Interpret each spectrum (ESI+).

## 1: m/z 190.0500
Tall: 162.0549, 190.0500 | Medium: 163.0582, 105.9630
[M+H]+ of C10H7NO3; best candidate, uncertain: Kynurenic acid, O=C(O)c1cc(=O)c2ccccc2[nH]1. tR 1.7 min.
Candidates for C10H7NO3 [M+H]+, with the chance of each: 55% Kynurenic acid, O=C(O)c1cc(=O)c2ccccc2[nH]1 | 5% 8-hydroxy-2-quinolinecarboxylic acid, O=C(O)c1ccc2cccc(O)c2n1 | 40% not listed
Peak formulas, by exact mass: m/z 190.0500 C10H8NO3+ (precursor) | m/z 162.0549 C9H8NO2+ (loss of CO)

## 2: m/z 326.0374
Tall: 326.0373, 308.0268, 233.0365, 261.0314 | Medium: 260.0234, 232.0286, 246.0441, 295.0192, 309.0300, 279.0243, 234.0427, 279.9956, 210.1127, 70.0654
[M+H]+ of C11H11N5O3S2, probably Urothion, CSc1c(C(O)CO)sc2nc3nc(N)[nH]c(=O)c3nc12. tR 1.7 min.
Candidates for C11H11N5O3S2 [M+H]+, with the chance of each: 77% Urothion, CSc1c(C(O)CO)sc2nc3nc(N)[nH]c(=O)c3nc12 | 23% not listed
Peak formulas, by exact mass: m/z 326.0373 C11H12N5O3S2+ (precursor) | m/z 308.0268 C11H10N5O2S2+ (loss of H2O) | m/z 295.0192 C10H9N5O2S2+• | m/z 279.9956 C9H6N5O2S2+ (loss of C2H6O) | m/z 279.0243 C10H9N5OS2+• | m/z 261.0314 C10H7N5O2S+• | m/z 260.0234 C10H6N5O2S+ (loss of CH6OS) | m/z 246.0441 C10H8N5OS+ (loss of CH4O2S) | m/z 233.0365 C9H7N5OS+• | m/z 232.0286 C9H6N5OS+ (loss of C2H6O2S) | m/z 70.0654 C4H8N+

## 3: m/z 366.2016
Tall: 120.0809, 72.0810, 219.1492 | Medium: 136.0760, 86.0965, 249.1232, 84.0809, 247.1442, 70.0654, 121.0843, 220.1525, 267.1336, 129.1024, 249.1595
Likely formula C18H27N3O5 ([M+H]+, ion C18H28N3O5+). Class: Polypeptides. tR 1.7 min.
Candidates for C18H27N3O5 [M+H]+, with the chance of each: 30% Val-Phe-Thr, CC(C)C(N)C(=O)NC(Cc1ccccc1)C(=O)NC(C(=O)O)C(C)O | 3% Phe-Val-Thr, CC(C)C(NC(=O)C(N)Cc1ccccc1)C(=O)NC(C(=O)O)C(C)O | 67% not listed
Peak formulas, by exact mass: m/z 267.1336 C13H19N2O4+ (loss of C5H9NO) | m/z 249.1595 C14H21N2O2+ (loss of C4H7NO3) | m/z 249.1232 C13H17N2O3+ (loss of C5H11NO2) | m/z 247.1442 C14H19N2O2+ (loss of C4H9NO3) | m/z 219.1492 C13H19N2O+ (loss of C5H9NO4) | m/z 136.0760 C8H10NO+ | m/z 129.1024 C6H13N2O+ | m/z 120.0809 C8H10N+ | m/z 86.0965 C5H12N+ | m/z 84.0809 C5H10N+ | m/z 72.0810 C4H10N+ | m/z 70.0654 C4H8N+

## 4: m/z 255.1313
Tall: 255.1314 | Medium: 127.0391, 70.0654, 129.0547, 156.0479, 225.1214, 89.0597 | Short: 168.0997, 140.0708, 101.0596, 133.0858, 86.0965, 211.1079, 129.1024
Likely formula C10H20N2O4 ([M+Na]+, ion C10H20N2NaO4+). Class: Carboxylic acids and derivatives. This scan alone may not settle the call. tR 1.8 min.
Peak formulas, by exact mass: m/z 255.1314 C10H20N2NaO4+ (precursor) | m/z 225.1214 C9H18N2NaO3+ (loss of CH2O) | m/z 168.0997 C7H15NNaO2+ (loss of C3H5NO2) | m/z 140.0708 C7H10NO2+ (loss of C3H10NNaO2) | m/z 133.0858 C6H13O3+ (loss of C4H7N2NaO) | m/z 129.1024 C6H13N2O+ (loss of C4H7NaO3) | m/z 129.0547 C6H9O3+ (loss of C4H11N2NaO) | m/z 127.0391 C6H7O3+ (loss of C4H13N2NaO) | m/z 101.0596 C5H9O2+ (loss of C5H11N2NaO2) | m/z 89.0597 C4H9O2+ (loss of C6H11N2NaO2) | m/z 86.0965 C5H12N+ (loss of C5H8NNaO4) | m/z 70.0654 C4H8N+ (loss of C6H12NNaO4)

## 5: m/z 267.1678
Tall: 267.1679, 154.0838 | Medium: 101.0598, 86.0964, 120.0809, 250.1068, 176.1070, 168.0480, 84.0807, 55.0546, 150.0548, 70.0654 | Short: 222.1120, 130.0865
Best ion formula, uncertain: C12H24N2NaO3+. Class: Carboxylic acids and derivatives. This scan alone may not settle the call. tR 1.8 min.
Candidates for C12H24N2O3 [M+Na]+, with the chance of each: 31% Leucylleucine, CC(C)CC(N)C(=O)NC(CC(C)C)C(=O)O | 69% not listed
Peak formulas, by exact mass: m/z 267.1679 C12H24N2NaO3+ (precursor) | m/z 176.1070 C11H14NO+ (loss of CH10NNaO2) | m/z 154.0838 C6H13NNaO2+ (loss of C6H11NO) | m/z 130.0865 C6H12NO2+ (loss of C6H12NNaO) | m/z 120.0809 C8H10N+ (loss of C4H14NNaO3) | m/z 101.0598 C5H9O2+ (loss of C7H15N2NaO) | m/z 86.0964 C5H12N+ (loss of C7H12NNaO3) | m/z 84.0807 C5H10N+ (loss of C7H14NNaO3) | m/z 70.0654 C4H8N+ (loss of C8H16NNaO3) | m/z 55.0546 C4H7+

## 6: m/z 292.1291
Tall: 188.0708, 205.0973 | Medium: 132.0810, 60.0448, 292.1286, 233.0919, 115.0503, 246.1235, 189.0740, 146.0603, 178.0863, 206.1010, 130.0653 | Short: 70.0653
Likely NC(CO)C(=O)NC(Cc1c[nH]c2ccccc12)C(=O)O or a close isomer (C14H17N3O4, [M+H]+). Class: Carboxylic acids and derivatives. tR 1.8 min.
Candidates for C14H17N3O4 [M+H]+, with the chance of each: 72% NC(CO)C(=O)NC(Cc1c[nH]c2ccccc12)C(=O)O | 28% not listed
Peak formulas, by exact mass: m/z 292.1286 C14H18N3O4+ (precursor) | m/z 246.1235 C13H16N3O2+ (loss of CH2O2) | m/z 233.0919 C12H13N2O3+ (loss of C2H5NO) | m/z 205.0973 C11H13N2O2+ (loss of C3H5NO2) | m/z 188.0708 C11H10NO2+ (loss of C3H8N2O2) | m/z 178.0863 C10H12NO2+ (loss of C4H6N2O2) | m/z 146.0603 C9H8NO+ (loss of C5H10N2O3) | m/z 132.0810 C9H10N+ (loss of C5H8N2O4) | m/z 130.0653 C9H8N+ (loss of C5H10N2O4) | m/z 115.0503 C4H7N2O2+ (loss of C10H11NO2) | m/z 70.0653 C4H8N+ | m/z 60.0448 C2H6NO+

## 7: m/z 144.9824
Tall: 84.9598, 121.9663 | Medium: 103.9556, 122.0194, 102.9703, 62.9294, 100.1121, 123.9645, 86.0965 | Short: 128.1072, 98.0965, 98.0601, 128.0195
Likely inorganic or metal-containing ion. tR 1.8 min.

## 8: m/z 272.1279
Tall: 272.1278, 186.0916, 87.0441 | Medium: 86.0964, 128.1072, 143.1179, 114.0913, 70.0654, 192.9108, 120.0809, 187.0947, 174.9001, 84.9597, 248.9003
Best ion formula, uncertain: C16H18NO3+. tR 1.8 min.
Peak formulas, by exact mass: m/z 272.1278 C16H18NO3+ (precursor) | m/z 186.0916 C12H12NO+ (loss of C4H6O2) | m/z 120.0809 C8H10N+ (loss of C8H8O3) | m/z 114.0913 C6H12NO+ (loss of C10H6O2) | m/z 87.0441 C4H7O2+ (loss of C12H11NO) | m/z 86.0964 C5H12N+ (loss of C11H6O3) | m/z 70.0654 C4H8N+

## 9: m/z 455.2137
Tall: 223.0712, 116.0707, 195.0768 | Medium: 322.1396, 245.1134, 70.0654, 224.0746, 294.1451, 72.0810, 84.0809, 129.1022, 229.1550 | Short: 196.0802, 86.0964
Best ion formula, uncertain: C20H31N4O8+. Another ion of the same compound would help confirm this. tR 1.9 min.
Peak formulas, by exact mass: m/z 322.1396 C15H20N3O5+ (loss of C5H11NO3) | m/z 294.1451 C14H20N3O4+ (loss of C6H11NO4) | m/z 245.1134 C10H17N2O5+ | m/z 229.1550 C11H21N2O3+ | m/z 223.0712 C10H11N2O4+ | m/z 195.0768 C9H11N2O3+ | m/z 129.1022 C6H13N2O+ | m/z 116.0707 C5H10NO2+ | m/z 84.0809 C5H10N+ | m/z 72.0810 C4H10N+ | m/z 70.0654 C4H8N+

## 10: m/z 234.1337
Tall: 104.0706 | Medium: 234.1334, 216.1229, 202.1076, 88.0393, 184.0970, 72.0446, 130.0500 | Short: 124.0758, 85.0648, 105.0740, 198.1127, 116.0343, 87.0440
[M+H]+ of C10H19NO5; best candidate, uncertain: Methyl pantothenate, COC(=O)CCNC(=O)C(O)C(C)(C)CO. Class: Carboxylic acids and derivatives. tR 1.9 min.
Candidates for C10H19NO5 [M+H]+, with the chance of each: 65% Methyl pantothenate, COC(=O)CCNC(=O)C(O)C(C)(C)CO | 35% not listed
Peak formulas, by exact mass: m/z 234.1334 C10H20NO5+ (precursor) | m/z 216.1229 C10H18NO4+ (loss of H2O) | m/z 202.1076 C9H16NO4+ (loss of CH4O) | m/z 184.0970 C9H14NO3+ (loss of CH6O2) | m/z 130.0500 C5H8NO3+ (loss of C5H12O2) | m/z 124.0758 C7H10NO+ (loss of C3H10O4) | m/z 104.0706 C4H10NO2+ (loss of C6H10O3) | m/z 88.0393 C3H6NO2+ (loss of C7H14O3) | m/z 85.0648 C5H9O+ (loss of C5H11NO4) | m/z 72.0446 C3H6NO+ (loss of C7H14O4)

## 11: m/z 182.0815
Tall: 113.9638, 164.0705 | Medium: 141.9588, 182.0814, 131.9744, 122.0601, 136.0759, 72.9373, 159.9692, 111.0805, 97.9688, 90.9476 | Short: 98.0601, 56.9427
Best ion formula, uncertain: C9H12NO3+. Much of the strong signal is not assigned to this ion. tR 1.9 min.

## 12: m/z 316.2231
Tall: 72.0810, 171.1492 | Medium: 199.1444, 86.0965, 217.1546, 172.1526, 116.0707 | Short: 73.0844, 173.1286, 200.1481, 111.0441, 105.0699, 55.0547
Likely CC(C)C(N)C(=O)NC(C(=O)NC(C(=O)O)C(C)C)C(C)C or a close isomer (C15H29N3O4, [M+H]+). tR 1.9 min.
Candidates for C15H29N3O4 [M+H]+, with the chance of each: 71% CC(C)C(N)C(=O)NC(C(=O)NC(C(=O)O)C(C)C)C(C)C | 29% not listed
Peak formulas, by exact mass: m/z 217.1546 C10H21N2O3+ (loss of C5H9NO) | m/z 199.1444 C10H19N2O2+ (loss of C5H11NO2) | m/z 171.1492 C9H19N2O+ (loss of C6H11NO3) | m/z 116.0707 C5H10NO2+ | m/z 86.0965 C5H12N+ | m/z 72.0810 C4H10N+

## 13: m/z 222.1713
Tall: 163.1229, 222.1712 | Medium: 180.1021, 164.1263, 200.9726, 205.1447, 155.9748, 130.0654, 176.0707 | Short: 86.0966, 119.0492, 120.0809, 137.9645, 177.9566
Likely formula C11H19N5 ([M+H]+, ion C11H20N5+). tR 1.9 min.
Peak formulas, by exact mass: m/z 222.1712 C11H20N5+ (precursor) | m/z 205.1447 C11H17N4+ (loss of NH3) | m/z 163.1229 C10H15N2+ (loss of CH5N3) | m/z 120.0809 C8H10N+ (loss of C3H10N4) | m/z 86.0966 C5H12N+ (loss of C6H8N4)

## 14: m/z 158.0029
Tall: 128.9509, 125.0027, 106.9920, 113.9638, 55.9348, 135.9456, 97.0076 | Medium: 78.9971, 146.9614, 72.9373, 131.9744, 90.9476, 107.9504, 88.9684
Likely inorganic or metal-containing ion. tR 1.9 min.

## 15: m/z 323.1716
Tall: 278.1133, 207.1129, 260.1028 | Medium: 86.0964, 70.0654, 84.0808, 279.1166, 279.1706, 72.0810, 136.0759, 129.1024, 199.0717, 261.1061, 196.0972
Best ion formula, uncertain: C15H23N4O4+. This scan alone may not settle the call. tR 1.9 min.
Peak formulas, by exact mass: m/z 278.1133 C13H16N3O4+ (loss of C2H7N) | m/z 260.1028 C13H14N3O3+ (loss of C2H9NO) | m/z 207.1129 C11H15N2O2+ (loss of C4H8N2O2) | m/z 199.0717 C8H11N2O4+ (loss of C7H12N2) | m/z 196.0972 C10H14NO3+ (loss of C5H9N3O) | m/z 136.0759 C8H10NO+ (loss of C7H13N3O3) | m/z 129.1024 C6H13N2O+ (loss of C9H10N2O3) | m/z 86.0964 C5H12N+ | m/z 84.0808 C5H10N+ | m/z 72.0810 C4H10N+ | m/z 70.0654 C4H8N+

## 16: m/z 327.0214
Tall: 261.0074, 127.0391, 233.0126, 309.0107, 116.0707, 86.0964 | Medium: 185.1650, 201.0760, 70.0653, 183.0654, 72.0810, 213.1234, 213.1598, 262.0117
[M+H]+ of C11H10N4O4S2, probably Hirudonucleodisulfide b, CSc1c(C(O)CO)sc2nc3[nH]c(=O)[nH]c(=O)c3nc12. Class: Pteridines and derivatives. tR 2.0 min.
Candidates for C11H10N4O4S2 [M+H]+, with the chance of each: 73% Hirudonucleodisulfide b, CSc1c(C(O)CO)sc2nc3[nH]c(=O)[nH]c(=O)c3nc12 | 27% not listed
Peak formulas, by exact mass: m/z 309.0107 C11H9N4O3S2+ (loss of H2O) | m/z 233.0126 C9H5N4O2S+ (loss of C2H6O2S) | m/z 127.0391 C6H7O3+ (loss of C5H4N4OS2)

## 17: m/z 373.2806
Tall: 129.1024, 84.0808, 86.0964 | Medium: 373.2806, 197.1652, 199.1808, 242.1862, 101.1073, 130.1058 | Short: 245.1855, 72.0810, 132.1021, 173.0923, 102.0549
[M+H]+ of C18H36N4O4; a weak lead is Leu-Lys-Leu, CC(C)CC(N)C(=O)NC(CCCCN)C(=O)NC(CC(C)C)C(=O)O or something close to it. Class: Polypeptides. tR 2.0 min.
Peak formulas, by exact mass: m/z 373.2806 C18H37N4O4+ (precursor) | m/z 245.1855 C12H25N2O3+ (loss of C6H12N2O) | m/z 242.1862 C12H24N3O2+ (loss of C6H13NO2) | m/z 199.1808 C11H23N2O+ (loss of C7H14N2O3) | m/z 197.1652 C11H21N2O+ (loss of C7H16N2O3) | m/z 173.0923 C7H13N2O3+ | m/z 132.1021 C6H14NO2+ | m/z 129.1024 C6H13N2O+ | m/z 102.0549 C4H8NO2+ | m/z 101.1073 C5H13N2+ | m/z 86.0964 C5H12N+ | m/z 84.0808 C5H10N+ | m/z 72.0810 C4H10N+

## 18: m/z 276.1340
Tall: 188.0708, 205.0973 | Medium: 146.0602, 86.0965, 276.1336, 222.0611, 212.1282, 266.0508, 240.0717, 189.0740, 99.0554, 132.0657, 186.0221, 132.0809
Likely Alanyl-tryptophan, CC(N)C(=O)NC(Cc1c[nH]c2ccccc12)C(=O)O or a close isomer (C14H17N3O3, [M+H]+). Class: Carboxylic acids and derivatives. tR 2.0 min.
Candidates for C14H17N3O3 [M+H]+, with the chance of each: 71% Alanyl-tryptophan, CC(N)C(=O)NC(Cc1c[nH]c2ccccc12)C(=O)O | 4% CC(N)C(=O)NC(Cc1cc2ccccc2[nH]1)C(=O)O | 25% not listed
Peak formulas, by exact mass: m/z 276.1336 C14H18N3O3+ (precursor) | m/z 205.0973 C11H13N2O2+ (loss of C3H5NO) | m/z 188.0708 C11H10NO2+ (loss of C3H8N2O) | m/z 146.0602 C9H8NO+ (loss of C5H10N2O2) | m/z 132.0809 C9H10N+ (loss of C5H8N2O3) | m/z 132.0657 C5H10NO3+ (loss of C9H8N2) | m/z 99.0554 C4H7N2O+ (loss of C10H11NO2) | m/z 86.0965 C5H12N+ (loss of C9H6N2O3)

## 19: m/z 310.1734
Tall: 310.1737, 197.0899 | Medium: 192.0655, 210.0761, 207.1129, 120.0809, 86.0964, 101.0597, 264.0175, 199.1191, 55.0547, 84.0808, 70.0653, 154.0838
Likely formula C13H25N3O4 ([M+Na]+, ion C13H25N3NaO4+). This scan alone may not settle the call. tR 2.0 min.
Peak formulas, by exact mass: m/z 310.1737 C13H25N3NaO4+ (precursor) | m/z 207.1129 C11H15N2O2+ (loss of C2H10NNaO2) | m/z 197.0899 C7H14N2NaO3+ (loss of C6H11NO) | m/z 154.0838 C6H13NNaO2+ (loss of C7H12N2O2) | m/z 120.0809 C8H10N+ (loss of C5H15N2NaO4) | m/z 101.0597 C5H9O2+ | m/z 86.0964 C5H12N+ | m/z 84.0808 C5H10N+ | m/z 70.0653 C4H8N+ | m/z 55.0547 C4H7+

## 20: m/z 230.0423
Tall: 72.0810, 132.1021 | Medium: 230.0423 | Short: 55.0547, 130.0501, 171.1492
The ion is C10H9NNaO4+. Another ion of the same compound would help confirm this. Much of the strong signal is not assigned to this ion. tR 2.0 min.

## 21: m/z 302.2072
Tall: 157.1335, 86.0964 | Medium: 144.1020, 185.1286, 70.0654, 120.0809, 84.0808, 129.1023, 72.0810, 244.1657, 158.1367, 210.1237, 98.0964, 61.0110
[M+H]+ of C14H27N3O4; a weak lead is Ala-Ile-Val, CCC(C)C(NC(=O)C(C)N)C(=O)NC(C(=O)O)C(C)C or something close to it. tR 2.0 min.
Candidates for C14H27N3O4 [M+H]+, with the chance of each: 52% Ala-Ile-Val, CCC(C)C(NC(=O)C(C)N)C(=O)NC(C(=O)O)C(C)C | 6% Ala-Leu-Val, CC(C)CC(NC(=O)C(C)N)C(=O)NC(C(=O)O)C(C)C | 42% not listed
Peak formulas, by exact mass: m/z 244.1657 C11H22N3O3+ (loss of C3H6O) | m/z 185.1286 C9H17N2O2+ (loss of C5H11NO2) | m/z 157.1335 C8H17N2O+ (loss of C6H11NO3) | m/z 144.1020 C7H14NO2+ (loss of C7H14N2O2) | m/z 129.1023 C6H13N2O+ (loss of C8H15NO3) | m/z 120.0809 C8H10N+ (loss of C6H18N2O4) | m/z 98.0964 C6H12N+ | m/z 86.0964 C5H12N+ | m/z 84.0808 C5H10N+ | m/z 72.0810 C4H10N+ | m/z 70.0654 C4H8N+

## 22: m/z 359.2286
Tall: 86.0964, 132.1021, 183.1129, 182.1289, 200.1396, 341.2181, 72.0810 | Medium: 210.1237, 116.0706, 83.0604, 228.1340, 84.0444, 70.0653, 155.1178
[M+H]+ of C16H30N4O5; a weak lead is Gln-Val-Leu, CC(C)CC(NC(=O)C(NC(=O)C(N)CCC(N)=O)C(C)C)C(=O)O or something close to it. tR 2.1 min.
Candidates for C16H30N4O5 [M+H]+, with the chance of each: 33% Gln-Val-Leu, CC(C)CC(NC(=O)C(NC(=O)C(N)CCC(N)=O)C(C)C)C(=O)O | 12% Gln-Val-Ile, CCC(C)C(NC(=O)C(NC(=O)C(N)CCC(N)=O)C(C)C)C(=O)O | 55% not listed
Peak formulas, by exact mass: m/z 341.2181 C16H29N4O4+ (loss of H2O) | m/z 228.1340 C10H18N3O3+ (loss of C6H13NO2) | m/z 210.1237 C10H16N3O2+ (loss of C6H15NO3) | m/z 200.1396 C9H18N3O2+ (loss of C7H13NO3) | m/z 183.1129 C9H15N2O2+ (loss of C7H16N2O3) | m/z 182.1289 C9H16N3O+ (loss of C7H15NO4) | m/z 155.1178 C8H15N2O+ | m/z 132.1021 C6H14NO2+ | m/z 116.0706 C5H10NO2+ | m/z 86.0964 C5H12N+ | m/z 84.0444 C4H6NO+ | m/z 83.0604 C4H7N2+ | m/z 72.0810 C4H10N+ | m/z 70.0653 C4H8N+

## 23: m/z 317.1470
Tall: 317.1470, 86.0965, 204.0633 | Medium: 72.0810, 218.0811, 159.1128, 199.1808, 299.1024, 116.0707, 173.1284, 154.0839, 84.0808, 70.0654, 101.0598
[M+Na]+ of C15H22N2O4; a weak lead is H-Leu-Tyr-OH, CC(C)CC(N)C(=O)NC(Cc1ccc(O)cc1)C(=O)O or something close to it. Class: Carboxylic acids and derivatives. This scan alone may not settle the call. tR 2.1 min.
Candidates for C15H22N2O4 [M+Na]+, with the chance of each: 5% H-Leu-Tyr-OH, CC(C)CC(N)C(=O)NC(Cc1ccc(O)cc1)C(=O)O | 4% H-Tyr-Ile-OH, CCC(C)C(NC(=O)C(N)Cc1ccc(O)cc1)C(=O)O | 3% H-Tyr-Leu-OH, CC(C)CC(NC(=O)C(N)Cc1ccc(O)cc1)C(=O)O | 3% Ile-Tyr, CCC(C)C(N)C(=O)NC(Cc1ccc(O)cc1)C(=O)O | 85% not listed
Peak formulas, by exact mass: m/z 317.1470 C15H22N2NaO4+ (precursor) | m/z 218.0811 C12H12NO3+ (loss of C3H10NNaO) | m/z 204.0633 C9H11NNaO3+ (loss of C6H11NO) | m/z 173.1284 C8H17N2O2+ (loss of C7H5NaO2) | m/z 159.1128 C7H15N2O2+ (loss of C8H7NaO2) | m/z 154.0839 C6H13NNaO2+ (loss of C9H9NO2) | m/z 116.0707 C5H10NO2+ | m/z 101.0598 C5H9O2+ | m/z 86.0965 C5H12N+ | m/z 84.0808 C5H10N+ | m/z 72.0810 C4H10N+ | m/z 70.0654 C4H8N+

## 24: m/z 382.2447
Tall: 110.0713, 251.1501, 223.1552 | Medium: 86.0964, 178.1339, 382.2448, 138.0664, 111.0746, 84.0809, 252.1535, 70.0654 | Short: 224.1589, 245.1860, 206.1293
[M+H]+ of C18H31N5O4; a weak lead is CCC(C)C(NC(=O)C(Cc1cnc[nH]1)NC(=O)C(N)CC(C)C)C(=O)O or something close to it. tR 2.1 min.
Peak formulas, by exact mass: m/z 382.2448 C18H32N5O4+ (precursor) | m/z 251.1501 C12H19N4O2+ (loss of C6H13NO2) | m/z 245.1860 C12H25N2O3+ (loss of C6H7N3O) | m/z 223.1552 C11H19N4O+ (loss of C7H13NO3) | m/z 178.1339 C10H16N3+ | m/z 138.0664 C6H8N3O+ | m/z 110.0713 C5H8N3+ | m/z 86.0964 C5H12N+ | m/z 84.0809 C5H10N+ | m/z 70.0654 C4H8N+

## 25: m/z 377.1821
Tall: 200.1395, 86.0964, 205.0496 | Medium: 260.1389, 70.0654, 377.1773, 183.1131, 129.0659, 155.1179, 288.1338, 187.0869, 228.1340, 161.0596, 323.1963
Likely formula C18H24N4O5 ([M+H]+, ion C18H25N4O5+). This scan alone may not settle the call. tR 2.1 min.
Candidates for C18H24N4O5 [M+H]+, with the chance of each: 44% CC(NC(=O)C(Cc1c[nH]c2ccccc12)NC(=O)C(N)C(C)O)C(=O)O | 56% not listed
Peak formulas, by exact mass: m/z 288.1338 C15H18N3O3+ (loss of C3H7NO2) | m/z 260.1389 C14H18N3O2+ (loss of C4H7NO3) | m/z 228.1340 C10H18N3O3+ (loss of C8H7NO2) | m/z 205.0496 C11H9O4+ (loss of C7H16N4O) | m/z 200.1395 C9H18N3O2+ (loss of C9H7NO3) | m/z 187.0869 C11H11N2O+ (loss of C7H14N2O4) | m/z 183.1131 C9H15N2O2+ (loss of C9H10N2O3) | m/z 161.0596 C10H9O2+ | m/z 155.1179 C8H15N2O+ | m/z 129.0659 C5H9N2O2+ | m/z 86.0964 C5H12N+ | m/z 70.0654 C4H8N+

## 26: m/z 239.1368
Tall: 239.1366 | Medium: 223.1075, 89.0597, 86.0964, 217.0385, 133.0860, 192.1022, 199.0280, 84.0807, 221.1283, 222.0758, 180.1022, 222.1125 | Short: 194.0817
By mass alone: 133.0860 C6H13O3+, 89.0597 C4H9O2+, 86.0964 C5H12N+, 84.0807 C5H10N+. Possible markers: 133.0860 (polyethylene glycol unit), 89.0597 (polyethylene glycol unit), 86.0964 (leucine or isoleucine immonium). Formula: undetermined. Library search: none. tR 2.1 min.

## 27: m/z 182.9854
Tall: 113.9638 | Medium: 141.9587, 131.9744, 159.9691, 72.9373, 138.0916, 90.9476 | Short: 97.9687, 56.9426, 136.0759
Likely inorganic or metal-containing ion. tR 2.1 min.

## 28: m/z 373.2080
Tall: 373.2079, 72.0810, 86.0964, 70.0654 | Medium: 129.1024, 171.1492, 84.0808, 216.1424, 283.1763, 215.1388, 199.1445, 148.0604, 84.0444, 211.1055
Best ion formula, uncertain: C16H29N4O6+. tR 2.1 min.
Peak formulas, by exact mass: m/z 373.2079 C16H29N4O6+ (precursor) | m/z 283.1763 C13H23N4O3+ (loss of C3H6O3) | m/z 215.1388 C10H19N2O3+ (loss of C6H10N2O3) | m/z 199.1445 C10H19N2O2+ (loss of C6H10N2O4) | m/z 171.1492 C9H19N2O+ | m/z 148.0604 C5H10NO4+ | m/z 129.1024 C6H13N2O+ | m/z 86.0964 C5H12N+ | m/z 84.0808 C5H10N+ | m/z 84.0444 C4H6NO+ | m/z 72.0810 C4H10N+ | m/z 70.0654 C4H8N+

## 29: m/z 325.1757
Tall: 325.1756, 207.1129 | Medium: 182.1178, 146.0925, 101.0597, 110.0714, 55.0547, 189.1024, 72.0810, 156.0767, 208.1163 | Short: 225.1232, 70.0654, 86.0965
Best ion formula, uncertain: C16H25N2O5+. tR 2.1 min.
Peak formulas, by exact mass: m/z 325.1756 C16H25N2O5+ (precursor) | m/z 225.1232 C11H17N2O3+ (loss of C5H8O2) | m/z 207.1129 C11H15N2O2+ (loss of C5H10O3) | m/z 189.1024 C11H13N2O+ (loss of C5H12O4) | m/z 182.1178 C10H16NO2+ (loss of C6H9NO3) | m/z 101.0597 C5H9O2+ | m/z 86.0965 C5H12N+ | m/z 72.0810 C4H10N+ | m/z 70.0654 C4H8N+ | m/z 55.0547 C4H7+

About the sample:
Organism: Homo sapiens
Mass spectrometer: Q Exactive
Preparation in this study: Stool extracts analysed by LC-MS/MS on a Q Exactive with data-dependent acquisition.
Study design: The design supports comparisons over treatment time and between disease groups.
Material: feces
Time: week 4
Clinical group: Crohn's disease
Dataset: Untargeted Metabolomics Samples UCSD
Tags: untargeted metabolomics, LCMS
Accession: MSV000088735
